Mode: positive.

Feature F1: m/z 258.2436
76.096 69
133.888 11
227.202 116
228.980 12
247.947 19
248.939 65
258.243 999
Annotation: Tentative composition C15H32NO2+. Observed at 5.0 min.

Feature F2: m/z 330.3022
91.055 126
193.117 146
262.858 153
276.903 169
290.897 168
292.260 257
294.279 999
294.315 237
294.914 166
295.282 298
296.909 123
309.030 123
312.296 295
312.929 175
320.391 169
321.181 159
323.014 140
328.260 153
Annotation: Tentative composition C19H40NO3+. Much of the strong signal is not assigned to this ion. Observed at 5.1 min.

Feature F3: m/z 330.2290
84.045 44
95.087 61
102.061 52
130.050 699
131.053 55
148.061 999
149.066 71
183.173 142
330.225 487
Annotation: [M+H]+ of C17H31NO5; probably glutamate dodecanoic acid, CCCCCCCCCCCC(=O)NC(CCC(=O)O)C(=O)O or a near isomer. Likely class: Carboxylic acids and derivatives. Observed at 5.2 min.
Candidates for C17H31NO5 [M+H]+, with the chance of each: 0.85 glutamate dodecanoic acid, CCCCCCCCCCCC(=O)NC(CCC(=O)O)C(=O)O; 0.15 none of these
Fragment ions: 330.225: precursor; 183.173: C12H23O+; 148.061: C5H10NO4+; 130.050: C5H8NO3+; 95.087: C7H11+; 84.045: C4H6NO+

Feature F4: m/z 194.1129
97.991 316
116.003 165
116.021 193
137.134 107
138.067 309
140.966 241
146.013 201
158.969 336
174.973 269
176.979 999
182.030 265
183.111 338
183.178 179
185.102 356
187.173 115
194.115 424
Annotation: Likely inorganic or metal-containing ion. A better scan would help confirm this. Observed at 5.8 min.

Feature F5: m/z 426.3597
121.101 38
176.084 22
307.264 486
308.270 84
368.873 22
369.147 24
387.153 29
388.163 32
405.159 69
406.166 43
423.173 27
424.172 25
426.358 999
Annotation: Candidate ion formulas, none certain: C25H48NO4+, score 0.12. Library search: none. Observed at 5.9 min.

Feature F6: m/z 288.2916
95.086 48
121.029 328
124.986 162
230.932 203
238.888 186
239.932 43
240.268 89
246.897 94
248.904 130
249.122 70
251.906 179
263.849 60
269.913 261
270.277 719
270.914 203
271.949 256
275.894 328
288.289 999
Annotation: Tentative composition C17H38NO2+. A better scan would help confirm this. Observed at 5.4 min.

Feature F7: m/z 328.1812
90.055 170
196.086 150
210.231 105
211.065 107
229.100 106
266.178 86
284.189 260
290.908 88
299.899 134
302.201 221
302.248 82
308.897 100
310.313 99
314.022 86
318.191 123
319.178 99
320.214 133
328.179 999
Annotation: Neutral losses: CO2 to 284.189. Formula: undetermined. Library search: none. Observed at 5.8 min.

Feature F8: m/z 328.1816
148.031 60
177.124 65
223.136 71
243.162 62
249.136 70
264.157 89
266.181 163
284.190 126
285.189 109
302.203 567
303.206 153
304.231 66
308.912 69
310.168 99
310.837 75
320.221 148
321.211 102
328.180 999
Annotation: Neutral losses: CO2 to 284.190. Formula: undetermined. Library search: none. Observed at 5.7 min.

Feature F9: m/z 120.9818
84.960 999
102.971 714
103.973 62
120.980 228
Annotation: Likely inorganic or metal-containing ion. A better scan would help confirm this. Observed at 5.4 min.

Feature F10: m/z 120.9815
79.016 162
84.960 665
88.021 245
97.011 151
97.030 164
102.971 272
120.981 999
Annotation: Likely inorganic or metal-containing ion. A better scan would help confirm this. Observed at 5.5 min.

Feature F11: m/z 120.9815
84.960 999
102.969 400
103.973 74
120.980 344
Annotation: Likely inorganic or metal-containing ion. A better scan would help confirm this. Observed at 5.0 min.

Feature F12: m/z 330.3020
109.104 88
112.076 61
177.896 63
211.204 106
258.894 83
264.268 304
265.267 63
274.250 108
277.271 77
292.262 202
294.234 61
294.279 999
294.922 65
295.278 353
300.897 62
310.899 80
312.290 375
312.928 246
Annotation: Tentative composition C19H40NO3+. A better scan would help confirm this. Observed at 5.1 min.
Fragment ions: 312.290: C19H38NO2+ (H2O lost); 294.279: C19H36NO+ (2 H2O lost); 264.268: C18H34N+ (CH6O3 lost); 211.204: C14H27O+; 112.076: C6H10NO+

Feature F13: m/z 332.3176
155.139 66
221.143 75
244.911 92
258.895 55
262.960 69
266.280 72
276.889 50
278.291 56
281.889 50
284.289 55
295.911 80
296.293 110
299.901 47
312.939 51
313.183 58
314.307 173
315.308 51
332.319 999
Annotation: Tentative composition C19H42NO3+. A better scan would help confirm this. Observed at 5.5 min.

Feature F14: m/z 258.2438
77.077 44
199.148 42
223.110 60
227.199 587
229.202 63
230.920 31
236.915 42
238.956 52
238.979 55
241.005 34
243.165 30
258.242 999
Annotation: Tentative composition C15H32NO2+. Observed at 5.0 min.
Fragment ions: 258.242: precursor; 227.199: C14H27O2+ (CH5N lost)

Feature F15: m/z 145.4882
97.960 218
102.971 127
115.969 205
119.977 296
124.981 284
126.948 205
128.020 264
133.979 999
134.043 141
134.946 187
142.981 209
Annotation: Likely inorganic or metal-containing ion. Observed at 4.9 min.

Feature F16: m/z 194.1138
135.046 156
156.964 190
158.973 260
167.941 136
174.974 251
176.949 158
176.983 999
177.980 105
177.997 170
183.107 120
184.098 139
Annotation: Likely inorganic or metal-containing ion. Observed at 5.8 min.

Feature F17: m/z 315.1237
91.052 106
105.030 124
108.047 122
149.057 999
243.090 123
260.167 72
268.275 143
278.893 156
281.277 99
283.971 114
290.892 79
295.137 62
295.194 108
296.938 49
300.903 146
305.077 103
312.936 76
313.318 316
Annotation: Tentative composition C18H19O5+. A better scan would help confirm this. Much of the strong signal is not assigned to this ion. Observed at 5.4 min.

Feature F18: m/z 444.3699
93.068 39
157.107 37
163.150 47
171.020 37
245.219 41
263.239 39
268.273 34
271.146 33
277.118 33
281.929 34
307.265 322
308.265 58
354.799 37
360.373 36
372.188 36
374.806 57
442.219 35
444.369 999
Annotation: Formula: undetermined. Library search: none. Observed at 5.0 min.

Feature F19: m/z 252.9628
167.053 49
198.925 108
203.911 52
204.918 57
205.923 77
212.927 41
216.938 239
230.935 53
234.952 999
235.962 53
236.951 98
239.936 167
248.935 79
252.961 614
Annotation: Likely inorganic or metal-containing ion. Observed at 5.0 min.

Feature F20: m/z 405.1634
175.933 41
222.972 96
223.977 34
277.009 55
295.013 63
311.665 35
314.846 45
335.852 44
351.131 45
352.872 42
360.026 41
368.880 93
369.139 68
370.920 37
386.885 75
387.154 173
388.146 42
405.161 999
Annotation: Neutral losses: H2O to 387.154, 2 H2O to 369.139, 3 H2O to 351.131. Formula: undetermined. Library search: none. Observed at 5.8 min.

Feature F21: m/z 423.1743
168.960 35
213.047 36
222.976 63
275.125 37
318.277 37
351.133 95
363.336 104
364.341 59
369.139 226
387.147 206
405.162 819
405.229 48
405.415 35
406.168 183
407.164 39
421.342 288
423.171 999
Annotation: Neutral losses: H2O to 405.162, 3 H2O to 369.139. Formula: undetermined. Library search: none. Observed at 5.8 min.

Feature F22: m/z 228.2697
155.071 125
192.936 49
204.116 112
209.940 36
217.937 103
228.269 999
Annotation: Tentative composition C15H34N+. Observed at 5.1 min.

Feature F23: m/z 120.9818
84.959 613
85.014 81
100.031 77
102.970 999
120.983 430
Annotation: Likely inorganic or metal-containing ion. A better scan would help confirm this. Observed at 5.5 min.

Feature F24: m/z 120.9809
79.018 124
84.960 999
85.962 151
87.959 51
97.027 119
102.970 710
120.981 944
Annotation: Likely inorganic or metal-containing ion. A better scan would help confirm this. Observed at 5.1 min.

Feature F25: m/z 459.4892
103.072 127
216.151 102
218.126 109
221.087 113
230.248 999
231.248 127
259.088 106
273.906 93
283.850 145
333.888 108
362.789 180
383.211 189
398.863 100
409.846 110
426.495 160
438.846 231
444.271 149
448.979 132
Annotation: Tentative composition C28H63N2O2+. A better scan would help confirm this. Much of the strong signal is not assigned to this ion. Observed at 5.0 min.

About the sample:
Organism: Homo sapiens
MS platform: maXis
Method: C18 reverse phase, ESI positive, maXis
Extract: ethanol-water 1:1
Material: facial skin swab
Clinical group: healthy
Project: Shiseido skin samples
Accession: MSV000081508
